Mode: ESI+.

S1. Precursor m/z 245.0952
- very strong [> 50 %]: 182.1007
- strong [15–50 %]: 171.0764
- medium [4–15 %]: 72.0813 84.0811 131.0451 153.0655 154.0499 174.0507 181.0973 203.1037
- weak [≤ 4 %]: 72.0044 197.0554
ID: Fragments with one fitting formula: 84.0811 C5H10N+, 72.0813 C4H10N+. No confident formula. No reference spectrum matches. RT = 4.0 min

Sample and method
Organism or sample type: Caenorhabditis elegans
Mass spectrometer: Q Exactive HF
Sample metadata: genotype: wild type (N2); material: worm body (endo-metabolome); method: MS2 acquisition: inc1
Title: Modular metabolite assembly in C. elegans depends on carboxylesterases and formation of lysosome-related organelles
